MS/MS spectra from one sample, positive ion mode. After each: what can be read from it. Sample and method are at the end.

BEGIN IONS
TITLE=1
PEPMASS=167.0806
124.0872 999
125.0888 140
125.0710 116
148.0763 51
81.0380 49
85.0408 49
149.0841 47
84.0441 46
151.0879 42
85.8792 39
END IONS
Neutral losses: C2H2O to 125.0710. Small ions: 125.0710 C6H9N2O+. Eluted at 10.4 min.

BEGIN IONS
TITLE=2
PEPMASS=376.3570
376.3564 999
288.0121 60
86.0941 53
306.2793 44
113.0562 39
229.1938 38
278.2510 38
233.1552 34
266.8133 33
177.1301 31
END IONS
Best ion formula, uncertain: C25H46NO+. A better scan would help confirm this. Eluted at 8.8 min.

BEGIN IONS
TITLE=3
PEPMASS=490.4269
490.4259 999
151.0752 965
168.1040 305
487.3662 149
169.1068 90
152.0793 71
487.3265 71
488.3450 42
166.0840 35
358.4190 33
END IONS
Best ion formula, uncertain: C31H56NO3+. A better scan would help confirm this. Eluted at 9.0 min.
Annotated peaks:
490.4259 = C31H56NO3+ (precursor)
151.0752 = C9H11O2+

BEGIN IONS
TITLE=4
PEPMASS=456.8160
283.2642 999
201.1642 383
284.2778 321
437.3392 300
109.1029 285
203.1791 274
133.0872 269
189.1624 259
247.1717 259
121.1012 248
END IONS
Small ions: 121.1012 C9H13+. Eluted at 7.4 min.

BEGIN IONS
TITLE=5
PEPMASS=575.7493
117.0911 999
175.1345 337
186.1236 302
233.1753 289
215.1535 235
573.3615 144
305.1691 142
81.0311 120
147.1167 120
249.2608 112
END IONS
Small ions: 147.1167 C11H15+, 117.0911 C6H13O2+. Eluted at 9.0 min.

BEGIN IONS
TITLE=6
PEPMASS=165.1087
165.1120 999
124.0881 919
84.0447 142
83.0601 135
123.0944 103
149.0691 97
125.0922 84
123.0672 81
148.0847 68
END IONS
No confident match or formula. Eluted at 9.6 min.

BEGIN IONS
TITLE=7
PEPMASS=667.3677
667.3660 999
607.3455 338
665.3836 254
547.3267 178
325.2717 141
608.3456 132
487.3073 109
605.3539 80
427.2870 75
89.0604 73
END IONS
Neutral losses: C2H4O2 to 607.3455. Eluted at 6.8 min.

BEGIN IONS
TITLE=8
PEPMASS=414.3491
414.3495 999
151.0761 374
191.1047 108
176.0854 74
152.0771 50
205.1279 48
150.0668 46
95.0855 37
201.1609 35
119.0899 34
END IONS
Small ions: 95.0855 C7H11+. Eluted at 9.1 min.

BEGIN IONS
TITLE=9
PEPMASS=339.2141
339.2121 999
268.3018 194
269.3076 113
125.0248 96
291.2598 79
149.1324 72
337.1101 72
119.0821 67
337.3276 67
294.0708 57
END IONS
Small ions: 149.1324 C11H17+, 119.0821 C4H11N2O2+. Eluted at 7.0 min.

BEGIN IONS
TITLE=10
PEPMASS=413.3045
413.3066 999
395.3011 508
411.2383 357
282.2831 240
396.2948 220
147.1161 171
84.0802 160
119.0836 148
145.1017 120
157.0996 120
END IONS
Small ions: 145.1017 C11H13+. Eluted at 6.1 min.

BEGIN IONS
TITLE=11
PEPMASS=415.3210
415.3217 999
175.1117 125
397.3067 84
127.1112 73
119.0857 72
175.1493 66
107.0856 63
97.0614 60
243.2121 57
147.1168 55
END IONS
Composition C27H43O3+; not identified further. Eluted at 6.0 min.

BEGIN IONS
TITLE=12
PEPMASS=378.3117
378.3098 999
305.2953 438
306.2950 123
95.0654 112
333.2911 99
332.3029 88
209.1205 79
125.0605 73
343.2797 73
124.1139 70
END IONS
Best ion formula, uncertain: C22H40N3O2+. Eluted at 5.8 min.

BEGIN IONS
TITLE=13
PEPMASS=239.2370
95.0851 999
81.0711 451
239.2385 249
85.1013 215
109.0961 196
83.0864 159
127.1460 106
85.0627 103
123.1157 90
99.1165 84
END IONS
Likely formula C16H32O2 ([M+H-H2O]+, ion C16H31O+). Likely class: Fatty Acyls. A better scan would help confirm this. Eluted at 7.6 min.
Annotated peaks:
239.2385 = C16H31O+ (precursor)
99.1165 = C7H15+
95.0851 = C7H11+
85.1013 = C6H13+
83.0864 = C6H11+
Candidates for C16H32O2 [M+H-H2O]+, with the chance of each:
Palmitic acid, CCCCCCCCCCCCCCCC(=O)O, p=0.30
1-hydroxyhexadecan-4-one, CCCCCCCCCCCCC(=O)CCCO, p=0.04
none of these, p=0.66

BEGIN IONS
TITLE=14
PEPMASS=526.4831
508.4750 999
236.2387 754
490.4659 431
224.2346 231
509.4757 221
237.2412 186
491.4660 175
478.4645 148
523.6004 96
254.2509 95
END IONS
Composition C32H64NO4+; not identified further. A better scan would help confirm this. Eluted at 9.0 min.

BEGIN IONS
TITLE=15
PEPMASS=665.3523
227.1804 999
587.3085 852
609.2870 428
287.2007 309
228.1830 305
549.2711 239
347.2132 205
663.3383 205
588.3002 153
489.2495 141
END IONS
Unassigned. Eluted at 5.8 min.

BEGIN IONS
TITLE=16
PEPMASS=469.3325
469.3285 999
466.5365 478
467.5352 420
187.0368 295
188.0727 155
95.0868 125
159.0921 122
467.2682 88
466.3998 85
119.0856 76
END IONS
Small ions: 159.0921 C10H11N2+, 119.0856 C9H11+. Eluted at 7.8 min.

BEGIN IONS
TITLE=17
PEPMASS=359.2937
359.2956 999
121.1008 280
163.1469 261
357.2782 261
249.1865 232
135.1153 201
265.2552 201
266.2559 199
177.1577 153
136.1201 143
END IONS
Composition C24H39O2+; not identified further. Eluted at 7.4 min.

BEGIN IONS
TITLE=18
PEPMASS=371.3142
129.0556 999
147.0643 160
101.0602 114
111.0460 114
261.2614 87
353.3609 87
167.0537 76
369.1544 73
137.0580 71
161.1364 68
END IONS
Composition C22H43O4+; not identified further. A better scan would help confirm this. Eluted at 8.4 min.
Annotated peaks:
147.0643 = C6H11O4+
129.0556 = C6H9O3+
101.0602 = C5H9O2+

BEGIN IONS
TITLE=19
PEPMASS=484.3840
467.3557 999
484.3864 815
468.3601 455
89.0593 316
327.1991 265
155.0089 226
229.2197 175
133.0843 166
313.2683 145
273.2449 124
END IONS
Likely formula C24H50O8 ([M+NH4]+, ion C24H54NO8+). Eluted at 6.0 min.

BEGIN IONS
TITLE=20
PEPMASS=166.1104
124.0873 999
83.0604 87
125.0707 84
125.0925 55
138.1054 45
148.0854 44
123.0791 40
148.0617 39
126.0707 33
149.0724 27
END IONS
Small ions: 125.0707 C6H9N2O+, 124.0873 C6H10N3+, 83.0604 C4H7N2+. Eluted at 9.6 min.

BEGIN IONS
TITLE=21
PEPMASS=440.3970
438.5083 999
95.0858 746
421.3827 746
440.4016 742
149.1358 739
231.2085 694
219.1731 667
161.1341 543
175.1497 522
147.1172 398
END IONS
Composition C31H51O+; not identified further. What was isolated is the M+1 isotope of that ion. Eluted at 8.9 min.

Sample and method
Organism: Homo sapiens
Mass spectrometer: maXis impact HD
Preparation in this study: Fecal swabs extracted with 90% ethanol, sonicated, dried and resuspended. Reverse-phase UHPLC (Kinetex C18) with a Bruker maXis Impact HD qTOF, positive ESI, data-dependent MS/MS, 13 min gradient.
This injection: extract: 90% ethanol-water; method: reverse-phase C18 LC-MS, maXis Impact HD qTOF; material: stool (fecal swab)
Project: American Gut Phase 1 - Metabolomics
MassIVE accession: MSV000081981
